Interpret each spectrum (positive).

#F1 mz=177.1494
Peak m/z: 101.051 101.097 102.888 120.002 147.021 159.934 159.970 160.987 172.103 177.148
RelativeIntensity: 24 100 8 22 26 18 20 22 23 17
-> Tentative composition C9H21O3+. Some main peaks are unassigned, so the spectrum may be mixed. Retention time: 206 s.

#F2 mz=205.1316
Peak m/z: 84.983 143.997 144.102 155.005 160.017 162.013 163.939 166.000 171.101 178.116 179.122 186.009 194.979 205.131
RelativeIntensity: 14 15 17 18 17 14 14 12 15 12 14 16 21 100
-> Composition C10H18N2NaO+; not identified further. Another ion of the same compound would help confirm this. Some main peaks are unassigned, so the spectrum may be mixed. Retention time: 203 s.

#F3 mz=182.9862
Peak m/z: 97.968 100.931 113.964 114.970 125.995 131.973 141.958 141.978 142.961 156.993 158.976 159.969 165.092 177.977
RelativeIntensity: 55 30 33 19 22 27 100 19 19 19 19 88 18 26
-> Likely inorganic or metal-containing ion. This scan alone may not settle the call. (p = 0.77). Retention time: 53 s.

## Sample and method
Sample origin: Homo sapiens
Mass spectrometer: maXis
Study design: Skin swabs from Hadza people and from chimpanzees, plus environmental items such as repellents, were profiled by untargeted LC-MS/MS. The design compares skin of different body sites and species against control blanks.
Preparation in this study: Skin swabs extracted; C18 reversed-phase LC-MS/MS, positive mode, maXis qTOF.
This injection: method: C18 reversed-phase, positive mode, maXis; material: skin swab
Data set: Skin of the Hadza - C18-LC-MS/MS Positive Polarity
